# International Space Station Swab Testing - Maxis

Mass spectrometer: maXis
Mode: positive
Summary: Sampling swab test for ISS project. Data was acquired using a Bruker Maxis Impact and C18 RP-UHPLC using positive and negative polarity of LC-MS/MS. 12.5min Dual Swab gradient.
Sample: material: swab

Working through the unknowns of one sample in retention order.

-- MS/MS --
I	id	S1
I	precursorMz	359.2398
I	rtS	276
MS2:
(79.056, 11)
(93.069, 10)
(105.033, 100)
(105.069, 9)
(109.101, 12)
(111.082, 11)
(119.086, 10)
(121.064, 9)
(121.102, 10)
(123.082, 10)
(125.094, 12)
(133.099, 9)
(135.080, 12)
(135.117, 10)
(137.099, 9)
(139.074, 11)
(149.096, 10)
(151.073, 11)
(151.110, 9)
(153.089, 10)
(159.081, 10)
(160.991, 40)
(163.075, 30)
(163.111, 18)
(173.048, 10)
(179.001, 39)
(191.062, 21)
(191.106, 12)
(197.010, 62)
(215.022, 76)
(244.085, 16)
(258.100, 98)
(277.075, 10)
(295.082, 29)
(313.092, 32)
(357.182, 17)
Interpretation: Small ions: 79.056 C6H7+.

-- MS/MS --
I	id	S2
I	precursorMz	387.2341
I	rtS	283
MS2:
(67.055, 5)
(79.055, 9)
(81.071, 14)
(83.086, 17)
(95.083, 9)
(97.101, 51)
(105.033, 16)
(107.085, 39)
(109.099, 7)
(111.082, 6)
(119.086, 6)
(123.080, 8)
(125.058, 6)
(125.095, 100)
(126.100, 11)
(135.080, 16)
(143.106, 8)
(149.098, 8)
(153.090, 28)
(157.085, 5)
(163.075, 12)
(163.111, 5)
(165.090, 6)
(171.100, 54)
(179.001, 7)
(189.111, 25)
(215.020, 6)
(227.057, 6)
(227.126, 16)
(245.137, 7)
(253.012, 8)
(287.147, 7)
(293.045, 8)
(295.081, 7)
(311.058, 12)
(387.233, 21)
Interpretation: Tentative composition C20H35O7+. A better scan would help confirm this. Estimated probability 0.83.
Peaks:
  287.147 C14H23O6+
  245.137 C12H21O5+
  189.111 C9H17O4+
  171.100 C9H15O3+
  165.090 C10H13O2+
  163.111 C11H15O+
  163.075 C10H11O2+
  157.085 C8H13O3+
  153.090 C9H13O2+
  149.098 C10H13O+
  143.106 C8H15O2+
  135.080 C9H11O+
  125.095 C8H13O+
  123.080 C8H11O+
  119.086 C9H11+
  111.082 C7H11O+
  107.085 C8H11+
  105.033 C7H5O+
  97.101 C7H13+
  83.086 C6H11+
  81.071 C6H9+
  79.055 C6H7+
  67.055 C5H7+

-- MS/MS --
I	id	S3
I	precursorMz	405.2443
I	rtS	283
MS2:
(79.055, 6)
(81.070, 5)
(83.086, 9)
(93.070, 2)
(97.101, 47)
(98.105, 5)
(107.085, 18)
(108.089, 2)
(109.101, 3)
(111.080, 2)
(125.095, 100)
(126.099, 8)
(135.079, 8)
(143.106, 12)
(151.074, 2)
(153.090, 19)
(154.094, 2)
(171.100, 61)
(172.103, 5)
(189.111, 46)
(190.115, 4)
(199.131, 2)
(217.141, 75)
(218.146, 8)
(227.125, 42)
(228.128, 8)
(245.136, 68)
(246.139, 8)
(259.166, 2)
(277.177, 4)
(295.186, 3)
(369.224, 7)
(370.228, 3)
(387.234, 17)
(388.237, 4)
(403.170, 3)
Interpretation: Neutral losses: H2O to 387.234. Small ions: 97.101 C7H13+, 83.086 C6H11+.

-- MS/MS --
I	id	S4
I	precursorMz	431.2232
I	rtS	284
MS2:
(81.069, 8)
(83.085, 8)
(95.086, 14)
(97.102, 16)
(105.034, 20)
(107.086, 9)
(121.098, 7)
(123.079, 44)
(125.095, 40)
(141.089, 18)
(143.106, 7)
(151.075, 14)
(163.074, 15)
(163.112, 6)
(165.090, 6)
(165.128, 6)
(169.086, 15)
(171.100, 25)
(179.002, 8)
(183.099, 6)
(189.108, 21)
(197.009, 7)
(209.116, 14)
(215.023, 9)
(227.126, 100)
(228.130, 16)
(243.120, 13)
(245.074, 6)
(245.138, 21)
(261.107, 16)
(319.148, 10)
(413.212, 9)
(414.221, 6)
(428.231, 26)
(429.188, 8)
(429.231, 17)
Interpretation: Small ions: 97.102 C7H13+, 83.085 C6H11+.

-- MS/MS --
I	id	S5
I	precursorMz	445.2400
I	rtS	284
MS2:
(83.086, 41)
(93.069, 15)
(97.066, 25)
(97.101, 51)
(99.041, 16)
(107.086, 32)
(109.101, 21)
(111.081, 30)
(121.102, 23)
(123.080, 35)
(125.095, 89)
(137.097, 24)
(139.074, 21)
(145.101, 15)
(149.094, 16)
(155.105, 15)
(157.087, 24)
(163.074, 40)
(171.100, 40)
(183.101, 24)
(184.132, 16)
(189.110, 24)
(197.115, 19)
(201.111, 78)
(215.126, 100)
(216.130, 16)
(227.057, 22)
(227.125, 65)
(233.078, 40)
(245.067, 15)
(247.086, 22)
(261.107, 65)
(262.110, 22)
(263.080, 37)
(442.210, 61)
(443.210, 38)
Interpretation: Small ions: 97.101 C7H13+, 83.086 C6H11+.

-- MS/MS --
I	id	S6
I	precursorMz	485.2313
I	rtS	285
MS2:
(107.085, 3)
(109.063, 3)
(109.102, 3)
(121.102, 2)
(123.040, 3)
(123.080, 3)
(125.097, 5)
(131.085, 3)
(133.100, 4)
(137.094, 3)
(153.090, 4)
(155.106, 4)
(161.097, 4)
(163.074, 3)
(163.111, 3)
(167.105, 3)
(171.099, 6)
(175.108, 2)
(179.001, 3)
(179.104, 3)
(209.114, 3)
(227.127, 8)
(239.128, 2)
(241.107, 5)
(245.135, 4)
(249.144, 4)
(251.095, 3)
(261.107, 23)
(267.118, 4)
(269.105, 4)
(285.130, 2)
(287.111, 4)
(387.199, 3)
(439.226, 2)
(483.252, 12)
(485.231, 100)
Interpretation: Neutral losses: CH2O2 to 439.226. Small ions: 121.102 C9H13+.

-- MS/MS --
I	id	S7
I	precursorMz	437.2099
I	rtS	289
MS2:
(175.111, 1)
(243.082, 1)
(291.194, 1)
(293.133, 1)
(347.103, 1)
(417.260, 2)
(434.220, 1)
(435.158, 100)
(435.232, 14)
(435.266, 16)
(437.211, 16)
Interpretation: Tentative composition C21H34NaO8+. This ion alone may not settle the call. Some main peaks are unassigned, so the spectrum may be mixed.

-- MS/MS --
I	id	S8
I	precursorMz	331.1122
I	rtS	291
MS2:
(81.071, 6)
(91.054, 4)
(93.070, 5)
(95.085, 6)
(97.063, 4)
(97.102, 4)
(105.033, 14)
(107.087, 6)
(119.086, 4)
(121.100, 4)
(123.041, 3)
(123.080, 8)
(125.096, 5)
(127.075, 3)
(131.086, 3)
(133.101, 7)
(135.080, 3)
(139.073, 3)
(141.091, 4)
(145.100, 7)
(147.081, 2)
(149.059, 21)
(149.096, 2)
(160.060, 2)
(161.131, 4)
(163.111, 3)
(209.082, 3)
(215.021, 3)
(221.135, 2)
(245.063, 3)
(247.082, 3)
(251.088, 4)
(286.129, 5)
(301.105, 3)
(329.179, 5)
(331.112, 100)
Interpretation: Neutral losses: CH2O to 301.105. Small ions: 107.087 C8H11+, 97.102 C7H13+. Ranked ion formulas (unconfirmed): C11H20N2NaO8+, score 0.19.

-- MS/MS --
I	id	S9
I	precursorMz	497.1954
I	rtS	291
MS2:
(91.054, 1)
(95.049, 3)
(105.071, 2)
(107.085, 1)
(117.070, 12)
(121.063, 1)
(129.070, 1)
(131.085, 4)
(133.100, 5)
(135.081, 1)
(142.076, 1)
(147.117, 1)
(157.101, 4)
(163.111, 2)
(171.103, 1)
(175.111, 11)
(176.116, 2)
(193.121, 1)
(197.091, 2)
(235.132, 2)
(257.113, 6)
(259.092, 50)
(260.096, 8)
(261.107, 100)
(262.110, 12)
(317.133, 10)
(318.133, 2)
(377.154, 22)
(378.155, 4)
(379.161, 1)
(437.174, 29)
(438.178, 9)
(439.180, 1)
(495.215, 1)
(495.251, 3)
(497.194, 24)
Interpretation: Neutral losses: C2H4O2 to 437.174, C6H12O6 to 317.133.

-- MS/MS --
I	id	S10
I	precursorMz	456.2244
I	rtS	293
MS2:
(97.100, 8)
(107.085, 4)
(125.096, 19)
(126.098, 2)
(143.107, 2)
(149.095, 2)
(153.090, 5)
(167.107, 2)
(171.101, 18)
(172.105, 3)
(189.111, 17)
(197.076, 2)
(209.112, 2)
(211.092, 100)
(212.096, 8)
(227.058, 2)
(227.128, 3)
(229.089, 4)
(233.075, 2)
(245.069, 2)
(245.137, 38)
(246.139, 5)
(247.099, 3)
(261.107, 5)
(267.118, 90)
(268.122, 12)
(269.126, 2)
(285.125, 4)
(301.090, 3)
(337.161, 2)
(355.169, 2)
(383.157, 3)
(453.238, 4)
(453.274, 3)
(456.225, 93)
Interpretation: Small ions: 97.100 C7H13+.

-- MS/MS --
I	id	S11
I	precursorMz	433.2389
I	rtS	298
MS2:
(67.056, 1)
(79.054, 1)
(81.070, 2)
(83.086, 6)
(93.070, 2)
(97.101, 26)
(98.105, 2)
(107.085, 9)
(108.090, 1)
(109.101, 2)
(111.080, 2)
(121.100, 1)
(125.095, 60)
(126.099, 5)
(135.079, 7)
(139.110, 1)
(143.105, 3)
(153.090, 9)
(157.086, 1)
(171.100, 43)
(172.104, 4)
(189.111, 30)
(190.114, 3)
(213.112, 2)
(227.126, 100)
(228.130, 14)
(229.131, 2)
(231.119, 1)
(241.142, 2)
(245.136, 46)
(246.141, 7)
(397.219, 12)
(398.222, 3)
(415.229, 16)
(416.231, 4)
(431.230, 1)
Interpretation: The ion is C21H37O9+. A better scan would help confirm this.

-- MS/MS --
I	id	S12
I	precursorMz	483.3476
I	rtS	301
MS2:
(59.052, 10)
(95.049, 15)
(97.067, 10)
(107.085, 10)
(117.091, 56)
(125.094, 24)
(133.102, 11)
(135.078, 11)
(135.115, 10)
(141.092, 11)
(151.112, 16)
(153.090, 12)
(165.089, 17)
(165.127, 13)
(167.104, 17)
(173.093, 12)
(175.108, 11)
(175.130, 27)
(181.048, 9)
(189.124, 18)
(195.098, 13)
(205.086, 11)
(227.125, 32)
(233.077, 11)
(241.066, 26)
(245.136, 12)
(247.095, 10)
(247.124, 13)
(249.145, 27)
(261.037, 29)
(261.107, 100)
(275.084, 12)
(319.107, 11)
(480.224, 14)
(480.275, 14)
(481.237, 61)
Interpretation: Small ions: 97.067 C6H9O+.

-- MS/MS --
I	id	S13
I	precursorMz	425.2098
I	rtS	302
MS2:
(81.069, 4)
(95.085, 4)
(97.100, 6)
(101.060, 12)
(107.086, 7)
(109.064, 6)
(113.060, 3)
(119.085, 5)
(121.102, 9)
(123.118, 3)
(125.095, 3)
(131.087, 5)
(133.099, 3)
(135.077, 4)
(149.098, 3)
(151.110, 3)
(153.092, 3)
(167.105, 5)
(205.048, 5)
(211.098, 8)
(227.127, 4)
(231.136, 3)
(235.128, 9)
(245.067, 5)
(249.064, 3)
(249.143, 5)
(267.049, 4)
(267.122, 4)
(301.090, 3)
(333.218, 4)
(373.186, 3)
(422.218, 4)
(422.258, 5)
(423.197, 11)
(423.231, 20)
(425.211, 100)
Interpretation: Small ions: 123.118 C9H15+, 97.100 C7H13+.

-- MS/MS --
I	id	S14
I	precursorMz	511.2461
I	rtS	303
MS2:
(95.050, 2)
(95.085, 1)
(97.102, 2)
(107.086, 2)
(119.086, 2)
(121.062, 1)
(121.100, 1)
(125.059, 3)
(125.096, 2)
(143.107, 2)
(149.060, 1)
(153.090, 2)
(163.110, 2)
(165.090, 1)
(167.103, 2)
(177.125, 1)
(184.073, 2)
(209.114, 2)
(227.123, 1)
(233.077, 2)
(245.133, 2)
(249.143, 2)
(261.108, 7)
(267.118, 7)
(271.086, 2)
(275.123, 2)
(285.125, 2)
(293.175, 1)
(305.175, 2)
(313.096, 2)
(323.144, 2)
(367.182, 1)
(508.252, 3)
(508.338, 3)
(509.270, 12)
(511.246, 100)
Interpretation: Small ions: 107.086 C8H11+, 97.102 C7H13+.

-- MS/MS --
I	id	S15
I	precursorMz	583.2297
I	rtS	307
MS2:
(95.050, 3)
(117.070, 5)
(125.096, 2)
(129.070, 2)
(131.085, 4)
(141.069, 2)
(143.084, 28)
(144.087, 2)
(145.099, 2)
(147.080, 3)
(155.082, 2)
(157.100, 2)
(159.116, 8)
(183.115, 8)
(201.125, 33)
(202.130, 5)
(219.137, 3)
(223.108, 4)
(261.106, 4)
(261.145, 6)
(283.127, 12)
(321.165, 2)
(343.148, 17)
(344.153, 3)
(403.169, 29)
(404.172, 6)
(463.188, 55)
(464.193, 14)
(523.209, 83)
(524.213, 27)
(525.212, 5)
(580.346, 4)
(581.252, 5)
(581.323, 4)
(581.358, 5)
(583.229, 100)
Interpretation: Neutral losses: C2H4O2 to 523.209, C6H12O6 to 403.169.

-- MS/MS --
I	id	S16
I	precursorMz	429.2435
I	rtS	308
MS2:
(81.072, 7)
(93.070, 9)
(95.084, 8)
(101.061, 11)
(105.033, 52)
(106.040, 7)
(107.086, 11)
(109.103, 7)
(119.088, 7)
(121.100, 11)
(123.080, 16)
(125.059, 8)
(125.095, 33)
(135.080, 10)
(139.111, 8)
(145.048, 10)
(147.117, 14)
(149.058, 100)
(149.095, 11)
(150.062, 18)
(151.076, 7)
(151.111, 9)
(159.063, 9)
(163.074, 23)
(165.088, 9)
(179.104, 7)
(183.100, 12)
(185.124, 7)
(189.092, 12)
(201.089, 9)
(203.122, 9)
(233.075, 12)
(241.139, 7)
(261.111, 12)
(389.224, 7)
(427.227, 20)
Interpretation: Small ions: 109.103 C8H13+, 81.072 C6H9+.
